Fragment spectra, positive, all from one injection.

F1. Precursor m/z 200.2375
57.0706 100 C4H9+
200.2374 85 C13H30N+ precursor
71.0862 71 C5H11+
85.1018 33 C6H13+
74.0971 20 C4H12N+
128.9507 16
75.1002 13
146.9611 11
155.9747 10
135.9461 9
153.9561 8
177.9556 7
55.9351 6
100.0762 6
88.0755 4
148.9778 4
55.0647 4
107.9517 4
Call: Tentative composition C13H30N+. This spectrum alone may not be enough to confirm it. Estimated probability 0.80. tR 273 s.

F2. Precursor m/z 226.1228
226.1228 100 C15H16NO+ precursor
105.0339 58 C7H5O+ benzoyl
211.0994 38 C14H13NO+•
134.0603 16 C8H8NO+
148.0758 10 C9H10NO+ (*C(=O)c1ccc(N(C)C)cc1)
Call: Likely [4-(dimethylamino)phenyl]-phenylmethanone, CN(C)c1ccc(C(=O)c2ccccc2)cc1 (C15H15NO, [M+H]+). Likely class: Benzene and substituted derivatives. Estimated probability 0.72. tR 277 s.
Ranked candidates for C15H15NO [M+H]+: [4-(dimethylamino)phenyl]-phenylmethanone, CN(C)c1ccc(C(=O)c2ccccc2)cc1 0.72; none of these 0.28

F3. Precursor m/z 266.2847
266.2843 100 C18H36N+ precursor
86.0970 13 C5H12N+
95.0860 11 C7H11+
81.0704 6 C6H9+
109.1018 4 C8H13+
67.0549 4 C5H7+
83.0862 4 C6H11+
69.0706 3 C5H9+
97.1012 3 C7H13+
55.0549 2 C4H7+
123.1168 1 C9H15+
57.0705 1 C4H9+
80.9482 1
71.0864 1 C5H11+
185.0716 1
111.1175 1 C8H15+
52.9089 1
Call: Ion C18H36N+, likely [M+H]+ of C18H35N; structure open. Estimated probability 0.86. tR 284 s.
Ranked candidates for C18H35N [M+H]+: octadeca-9,12-dien-1-amine, CCCCCC=CCC=CCCCCCCCCN 0.17; C=CCCCCCCCCC1CCC(CCCC)N1 (in silico) 0.09; none of these 0.74

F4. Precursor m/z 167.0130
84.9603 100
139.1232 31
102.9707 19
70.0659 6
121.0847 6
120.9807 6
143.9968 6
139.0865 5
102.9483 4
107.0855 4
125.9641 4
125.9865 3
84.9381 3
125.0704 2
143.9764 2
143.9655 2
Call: Likely inorganic or metal-containing ion. Estimated probability 0.80. tR 270 s.

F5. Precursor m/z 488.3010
74.0971 100 C4H12N+
119.0858 26 C9H11+
57.0706 11 C4H9+
135.0806 5 C9H11O+
Call: Tentative composition C28H42NO6+. This scan alone may not settle the call. Estimated probability 0.73. tR 278 s.

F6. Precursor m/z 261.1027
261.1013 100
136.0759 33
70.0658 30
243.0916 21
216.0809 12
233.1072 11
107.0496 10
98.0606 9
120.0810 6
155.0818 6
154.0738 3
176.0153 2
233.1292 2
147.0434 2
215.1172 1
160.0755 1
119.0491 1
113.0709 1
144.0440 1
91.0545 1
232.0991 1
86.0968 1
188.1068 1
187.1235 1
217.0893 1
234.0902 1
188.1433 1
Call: Ion C17H13N2O+, likely [M+H]+ of C17H12N2O; structure open. tR 269 s.

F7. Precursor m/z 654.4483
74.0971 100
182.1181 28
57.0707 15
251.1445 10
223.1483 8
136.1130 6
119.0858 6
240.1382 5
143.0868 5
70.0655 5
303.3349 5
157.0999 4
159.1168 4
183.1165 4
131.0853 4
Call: Low-mass fragments fit 119.0858 C9H11+, 74.0971 C4H12N+, 70.0655 C4H8N+. No formula scored well. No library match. tR 274 s.

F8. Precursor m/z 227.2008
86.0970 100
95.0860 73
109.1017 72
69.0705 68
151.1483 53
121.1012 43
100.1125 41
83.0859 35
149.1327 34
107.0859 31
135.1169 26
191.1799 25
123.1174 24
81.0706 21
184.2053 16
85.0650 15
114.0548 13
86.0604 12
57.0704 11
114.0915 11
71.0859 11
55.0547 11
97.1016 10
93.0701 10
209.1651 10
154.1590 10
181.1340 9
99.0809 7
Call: Neutral losses: 2 H2O to 191.1799. Low-mass fragments fit 154.1590 C10H20N+, 151.1483 C11H19+, 123.1174 C9H15+, 109.1017 C8H13+, 99.0809 C6H11O+, 97.1016 C7H13+, 95.0860 C7H11+, 85.0650 C5H9O+, 83.0859 C6H11+, 71.0859 C5H11+, 57.0704 C4H9+, 55.0547 C4H7+. No formula scored well. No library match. tR 279 s.

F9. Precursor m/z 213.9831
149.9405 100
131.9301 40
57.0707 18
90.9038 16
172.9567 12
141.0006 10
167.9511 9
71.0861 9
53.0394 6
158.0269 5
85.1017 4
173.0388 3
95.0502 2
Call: Likely inorganic or metal-containing ion. Estimated probability 0.80. tR 276 s.

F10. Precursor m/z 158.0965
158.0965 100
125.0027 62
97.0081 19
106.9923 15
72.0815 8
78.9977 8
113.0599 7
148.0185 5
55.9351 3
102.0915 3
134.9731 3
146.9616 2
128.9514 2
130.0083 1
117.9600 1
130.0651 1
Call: Tentative composition C11H12N+. May be an in-source fragment. tR 277 s.

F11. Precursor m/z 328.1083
229.0609 100
183.0554 74 C11H7N2O+
155.0605 44 C10H7N2+
201.0661 32 C11H9N2O2+
328.1075 14 C20H14N3O2+ precursor
211.0502 3
74.0969 3
222.7398 2
Call: Composition C20H14N3O2+; not identified further. Estimated probability 1.00. tR 273 s.

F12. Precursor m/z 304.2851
304.2846 100 C17H38NO3+ precursor
256.2635 68 C16H34NO+
88.0762 21 C4H10NO+
74.0607 16 C3H8NO+
122.0814 14 C4H12NO3+
56.0502 13 C3H6N+
58.0659 10 C3H8N+
57.0706 9 C4H9+
118.0866 8 C5H12NO2+
71.0862 6 C5H11+
286.2744 4 C17H36NO2+
60.0451 3 C2H6NO+
85.1017 3 C6H13+
86.0606 2
104.0710 2
Call: [M+H]+ of C17H37NO3; a weak lead is N,N-bis(2-hydroxyethyl)tridecan-1-amine oxide, CCCCCCCCCCCCC[N+]([O-])(CCO)CCO or something close to it. Likely class: Organonitrogen compounds. Estimated probability 0.56. tR 269 s.
Ranked candidates for C17H37NO3 [M+H]+: N,N-bis(2-hydroxyethyl)tridecan-1-amine oxide, CCCCCCCCCCCCC[N+]([O-])(CCO)CCO 0.56; none of these 0.44

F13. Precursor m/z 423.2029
280.1444 100 C17H18N3O+
213.0659 19 C12H9N2O2+
185.0710 18 C11H9N2O+
308.1394 12 C18H18N3O2+
224.0821 3
Call: [M+H]+ of C23H26N4O4; a weak lead is CC(C)CC(NC(=O)c1cc2c(cn1)[nH]c1ccccc12)C(=O)N1CCCC1C(=O)O or something close to it. Likely class: Carboxylic acids and derivatives. Estimated probability 0.65. tR 274 s.
Ranked candidates for C23H26N4O4 [M+H]+: CC(C)CC(NC(=O)c1cc2c(cn1)[nH]c1ccccc12)C(=O)N1CCCC1C(=O)O 0.65; CCC(C)C(NC(=O)c1cc2c(cn1)[nH]c1ccccc12)C(=O)N1CCCC1C(=O)O 0.06; none of these 0.29

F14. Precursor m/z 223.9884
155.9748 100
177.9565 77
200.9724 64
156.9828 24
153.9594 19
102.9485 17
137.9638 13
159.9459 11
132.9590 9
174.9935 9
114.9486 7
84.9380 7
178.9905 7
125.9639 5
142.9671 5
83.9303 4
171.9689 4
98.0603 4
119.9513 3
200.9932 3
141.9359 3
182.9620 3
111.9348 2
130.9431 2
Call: Likely inorganic or metal-containing ion. Estimated probability 0.80. tR 279 s.

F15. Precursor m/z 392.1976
232.1126 100 C17H14N+
305.1284 83 C19H17N2O2+
259.1229 50 C18H15N2+
260.1062 32
130.0655 27 C9H8N+
188.0702 15 C11H10NO2+
235.1227 14 C16H15N2+
86.0969 14 C5H12N+
120.0809 13 C8H10N+
146.0602 13 C9H8NO+
303.3390 12
74.0972 11 C4H12N+
244.1113 11
319.1790 10
272.1088 8
287.1182 7 C19H15N2O+
166.0871 7 C9H12NO2+
262.1256 7
118.0655 6 C8H8N+
336.2017 6
155.9481 5
79.0297 5 C4H3N2+
Call: Ion C23H26N3O3+, likely [M+H]+ of C23H25N3O3; structure open. Estimated probability 0.80. tR 270 s.

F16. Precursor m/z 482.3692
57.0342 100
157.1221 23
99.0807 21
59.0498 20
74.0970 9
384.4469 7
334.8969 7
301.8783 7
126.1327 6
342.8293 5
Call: Low-mass fragments fit 99.0807 C6H11O+, 74.0970 C4H12N+. No formula scored well. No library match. tR 275 s.

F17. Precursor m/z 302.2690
302.2686 100 C17H36NO3+ precursor
116.0710 88 C5H10NO2+
73.0291 44 C3H5O2+
102.0554 27 C4H8NO2+
240.2682 23 C16H34N+
57.0705 15 C4H9+
88.0760 15 C4H10NO+
71.0861 9 C5H11+
70.0658 7 C4H8N+
85.1017 6 C6H13+
56.0505 6 C3H6N+
86.0966 5 C5H12N+
58.0659 5 C3H8N+
74.9978 4
103.0386 4 C4H7O3+
104.9072 4
212.2106 4
Call: Tentative composition C17H36NO3+. Estimated probability 0.58. tR 278 s.
Ranked candidates for C17H35NO3 [M+H]+: CCCCCCCCCCCCCNC(C(=O)O)C(C)O 0.13; none of these 0.87

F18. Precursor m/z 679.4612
679.4608 100 C33H68NaO12+ precursor
132.0552 71
74.0971 48
183.1622 17
134.0522 16
205.1442 10 C10H21O4+ (*COC(C)COC(C)COC(C)CO)
241.1202 8
352.1850 6
96.0790 6
350.1875 5
243.1174 4 C19H15+
147.1859 4
185.1597 4
303.3474 2
303.3146 2
169.8571 2
256.8548 2
108.1189 2
622.1367 1
Call: Likely PPG (11), CC(O)COC(C)COC(C)COC(C)COC(C)COC(C)COC(C)COC(C)COC(C)COC(C)COC(C)CO (C33H68O12, [M+Na]+). Likely class: Organooxygen compounds. Another ion of the same compound would help confirm this. Estimated probability 0.79. tR 271 s.

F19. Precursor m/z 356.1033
310.0973 100 C20H12N3O+
356.1029 37 C21H14N3O3+ precursor
328.1080 29 C20H14N3O2+
282.1025 22 C19H12N3+
229.0608 5 C12H9N2O3+
Call: Likely Pityriacitrin B, O=C(O)c1cc2c([nH]c3ccccc32)c(C(=O)c2c[nH]c3ccccc23)n1 (C21H13N3O3, [M+H]+). Likely class: Harmala alkaloids. Estimated probability 0.74. tR 282 s.
Ranked candidates for C21H13N3O3 [M+H]+: Pityriacitrin B, O=C(O)c1cc2c([nH]c3ccccc32)c(C(=O)c2c[nH]c3ccccc23)n1 0.74; none of these 0.26

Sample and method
Organism or sample type: Bacillus subtilis
Treatment: untreated control
Title: ChemProp2-Xenobiotic Metabolism
Tags: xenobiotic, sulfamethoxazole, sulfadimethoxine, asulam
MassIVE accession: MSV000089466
